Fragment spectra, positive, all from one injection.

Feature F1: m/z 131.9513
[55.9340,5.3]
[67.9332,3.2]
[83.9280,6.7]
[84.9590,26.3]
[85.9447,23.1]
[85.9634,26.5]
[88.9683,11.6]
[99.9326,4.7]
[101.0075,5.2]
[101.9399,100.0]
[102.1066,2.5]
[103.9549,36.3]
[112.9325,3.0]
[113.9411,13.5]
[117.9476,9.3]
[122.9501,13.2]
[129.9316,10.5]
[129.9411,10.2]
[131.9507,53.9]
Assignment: Reads as inorganic or metal-containing ion. Eluted at 19.3 min.

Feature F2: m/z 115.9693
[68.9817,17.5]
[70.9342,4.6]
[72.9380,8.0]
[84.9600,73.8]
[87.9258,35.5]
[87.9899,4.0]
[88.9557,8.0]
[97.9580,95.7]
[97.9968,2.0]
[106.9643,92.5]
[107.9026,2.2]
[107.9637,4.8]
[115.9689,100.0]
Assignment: Reads as inorganic or metal-containing ion. Eluted at 19.3 min.

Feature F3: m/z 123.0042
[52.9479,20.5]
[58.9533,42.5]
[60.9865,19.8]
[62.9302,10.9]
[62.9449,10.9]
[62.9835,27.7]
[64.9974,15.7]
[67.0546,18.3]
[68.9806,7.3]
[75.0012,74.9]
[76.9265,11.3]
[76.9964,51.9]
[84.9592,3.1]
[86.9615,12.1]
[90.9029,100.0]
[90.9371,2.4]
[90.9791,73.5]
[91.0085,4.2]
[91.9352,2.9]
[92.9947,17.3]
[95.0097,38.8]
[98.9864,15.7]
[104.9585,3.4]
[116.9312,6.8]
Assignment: Reads as inorganic or metal-containing ion. This scan alone may not settle the call. Eluted at 19.1 min.

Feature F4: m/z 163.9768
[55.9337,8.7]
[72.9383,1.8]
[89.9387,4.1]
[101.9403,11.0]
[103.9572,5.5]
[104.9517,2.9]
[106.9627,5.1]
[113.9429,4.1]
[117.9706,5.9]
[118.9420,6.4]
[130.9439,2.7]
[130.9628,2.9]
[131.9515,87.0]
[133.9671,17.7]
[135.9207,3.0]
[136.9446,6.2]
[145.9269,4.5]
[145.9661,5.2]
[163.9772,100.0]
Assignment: Reads as inorganic or metal-containing ion. Eluted at 19.2 min.

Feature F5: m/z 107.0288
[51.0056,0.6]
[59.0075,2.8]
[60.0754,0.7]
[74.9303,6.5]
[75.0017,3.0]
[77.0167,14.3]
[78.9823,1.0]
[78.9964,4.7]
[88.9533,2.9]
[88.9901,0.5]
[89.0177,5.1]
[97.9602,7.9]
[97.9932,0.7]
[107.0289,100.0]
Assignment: Neutral losses: H2O to 89.0177, C2H4 to 78.9964, CH4O to 75.0017. No confident formula. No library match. Eluted at 19.2 min.

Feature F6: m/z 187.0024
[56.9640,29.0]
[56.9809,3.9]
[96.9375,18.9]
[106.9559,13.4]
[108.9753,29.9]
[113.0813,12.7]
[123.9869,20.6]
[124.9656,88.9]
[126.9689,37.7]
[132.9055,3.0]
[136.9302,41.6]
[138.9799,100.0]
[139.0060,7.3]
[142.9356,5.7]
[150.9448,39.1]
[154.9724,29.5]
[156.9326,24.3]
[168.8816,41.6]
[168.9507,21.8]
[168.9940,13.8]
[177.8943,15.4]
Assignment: Reads as inorganic or metal-containing ion. Eluted at 19.3 min.

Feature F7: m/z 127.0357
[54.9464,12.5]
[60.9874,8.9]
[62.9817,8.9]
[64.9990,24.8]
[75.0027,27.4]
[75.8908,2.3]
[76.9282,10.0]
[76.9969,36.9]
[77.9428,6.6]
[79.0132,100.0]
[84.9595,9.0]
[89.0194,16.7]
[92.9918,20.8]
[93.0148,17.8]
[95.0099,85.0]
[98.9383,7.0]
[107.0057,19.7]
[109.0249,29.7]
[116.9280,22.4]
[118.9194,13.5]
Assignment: Likely magnesium adduct ion: MgC3H7N2O2+. Eluted at 19.2 min.

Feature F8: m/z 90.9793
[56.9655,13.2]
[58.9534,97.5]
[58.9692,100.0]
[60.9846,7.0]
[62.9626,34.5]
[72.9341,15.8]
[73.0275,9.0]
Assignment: Reads as inorganic or metal-containing ion. Eluted at 19.3 min.

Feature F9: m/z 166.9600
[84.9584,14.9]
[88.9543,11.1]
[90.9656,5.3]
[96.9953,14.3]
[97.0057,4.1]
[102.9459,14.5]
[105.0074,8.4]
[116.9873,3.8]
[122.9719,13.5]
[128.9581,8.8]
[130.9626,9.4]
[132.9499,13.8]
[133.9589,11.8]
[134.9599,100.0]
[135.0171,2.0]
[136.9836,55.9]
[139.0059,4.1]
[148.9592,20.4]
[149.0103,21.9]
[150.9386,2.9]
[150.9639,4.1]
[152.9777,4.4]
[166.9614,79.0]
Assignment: Reads as inorganic or metal-containing ion. Eluted at 19.1 min.

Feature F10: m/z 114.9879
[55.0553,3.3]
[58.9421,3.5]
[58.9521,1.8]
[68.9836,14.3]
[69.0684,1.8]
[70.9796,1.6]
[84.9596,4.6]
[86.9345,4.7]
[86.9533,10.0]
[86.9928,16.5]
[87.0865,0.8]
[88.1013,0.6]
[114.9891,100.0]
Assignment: Reads as inorganic or metal-containing ion. Eluted at 19.0 min.

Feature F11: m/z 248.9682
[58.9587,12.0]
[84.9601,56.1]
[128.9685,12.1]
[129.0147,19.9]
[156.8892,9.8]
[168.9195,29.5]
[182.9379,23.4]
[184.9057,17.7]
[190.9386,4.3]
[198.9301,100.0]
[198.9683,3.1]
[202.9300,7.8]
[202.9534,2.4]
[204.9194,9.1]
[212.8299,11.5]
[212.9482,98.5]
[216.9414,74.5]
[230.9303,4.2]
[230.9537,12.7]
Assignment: Reads as inorganic or metal-containing ion. Eluted at 19.1 min.

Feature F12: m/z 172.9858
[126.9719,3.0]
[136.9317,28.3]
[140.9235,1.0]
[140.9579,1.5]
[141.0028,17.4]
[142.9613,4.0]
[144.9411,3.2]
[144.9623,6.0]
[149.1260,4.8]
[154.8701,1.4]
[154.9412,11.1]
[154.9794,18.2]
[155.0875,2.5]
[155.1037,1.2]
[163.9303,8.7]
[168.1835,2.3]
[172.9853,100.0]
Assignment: Reads as inorganic or metal-containing ion. Eluted at 19.3 min.

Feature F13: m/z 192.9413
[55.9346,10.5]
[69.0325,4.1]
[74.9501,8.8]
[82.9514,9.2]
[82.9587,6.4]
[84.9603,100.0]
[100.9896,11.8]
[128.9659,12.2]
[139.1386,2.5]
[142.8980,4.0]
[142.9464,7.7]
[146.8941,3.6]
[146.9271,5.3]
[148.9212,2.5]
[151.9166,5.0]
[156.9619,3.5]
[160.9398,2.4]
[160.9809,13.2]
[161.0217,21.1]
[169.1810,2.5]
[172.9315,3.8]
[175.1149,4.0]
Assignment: Reads as inorganic or metal-containing ion. Eluted at 19.1 min.

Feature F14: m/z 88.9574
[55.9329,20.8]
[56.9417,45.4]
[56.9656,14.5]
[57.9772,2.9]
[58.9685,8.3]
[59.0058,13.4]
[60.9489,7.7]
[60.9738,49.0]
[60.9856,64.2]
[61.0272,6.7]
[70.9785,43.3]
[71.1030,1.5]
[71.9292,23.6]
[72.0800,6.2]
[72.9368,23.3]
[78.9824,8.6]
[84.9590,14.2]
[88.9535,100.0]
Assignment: Reads as inorganic or metal-containing ion. Eluted at 19.1 min.

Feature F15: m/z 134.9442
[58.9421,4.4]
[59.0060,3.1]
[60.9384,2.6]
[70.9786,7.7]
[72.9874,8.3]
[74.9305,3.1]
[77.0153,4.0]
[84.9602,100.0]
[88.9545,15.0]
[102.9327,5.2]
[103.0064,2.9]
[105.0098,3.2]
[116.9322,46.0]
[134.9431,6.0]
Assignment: Reads as inorganic or metal-containing ion. Eluted at 19.3 min.

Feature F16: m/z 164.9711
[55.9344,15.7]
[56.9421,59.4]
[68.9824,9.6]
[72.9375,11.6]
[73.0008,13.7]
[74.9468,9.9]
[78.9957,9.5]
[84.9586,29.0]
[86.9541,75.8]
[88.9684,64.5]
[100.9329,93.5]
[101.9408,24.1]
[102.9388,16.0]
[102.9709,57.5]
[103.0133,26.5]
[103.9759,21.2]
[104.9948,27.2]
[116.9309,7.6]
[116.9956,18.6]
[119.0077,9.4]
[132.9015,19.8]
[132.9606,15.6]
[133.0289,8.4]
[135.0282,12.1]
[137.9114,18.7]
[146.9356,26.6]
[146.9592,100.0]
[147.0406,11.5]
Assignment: Reads as inorganic or metal-containing ion. Eluted at 19.1 min.

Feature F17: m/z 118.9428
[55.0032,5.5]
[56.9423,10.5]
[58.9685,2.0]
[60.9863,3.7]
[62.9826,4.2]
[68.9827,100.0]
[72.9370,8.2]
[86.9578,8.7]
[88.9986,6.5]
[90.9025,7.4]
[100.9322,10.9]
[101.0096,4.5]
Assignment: Reads as inorganic or metal-containing ion. Eluted at 19.3 min.

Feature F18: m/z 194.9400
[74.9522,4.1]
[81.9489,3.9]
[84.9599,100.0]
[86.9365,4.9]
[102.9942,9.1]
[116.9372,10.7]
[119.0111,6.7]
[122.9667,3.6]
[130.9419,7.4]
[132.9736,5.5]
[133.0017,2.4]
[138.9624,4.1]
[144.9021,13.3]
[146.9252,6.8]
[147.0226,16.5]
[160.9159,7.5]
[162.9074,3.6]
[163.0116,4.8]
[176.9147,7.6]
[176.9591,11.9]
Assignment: Reads as inorganic or metal-containing ion. Eluted at 19.1 min.

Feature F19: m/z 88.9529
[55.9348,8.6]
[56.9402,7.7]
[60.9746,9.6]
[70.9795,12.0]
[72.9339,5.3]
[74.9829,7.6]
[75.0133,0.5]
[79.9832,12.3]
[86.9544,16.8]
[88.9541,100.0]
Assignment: Reads as inorganic or metal-containing ion. Eluted at 19.1 min.

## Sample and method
Source: Mus musculus
Instrument: 6545 Q-TOF LC/MS
Run details: health: healthy; extract: chloroform-methanol-water (1:3:1); latitude and longitude as deposited: 40.00 N, 83.02 W; material: bronchoalveolar lavage fluid; treatment: untreated control
Project: Untargeted metabolomics of mice BALF (treatment of ARDS with EVs)
Tags: BALF, Mouse, ARDS, Lung inflammation, Extracellular vesicles
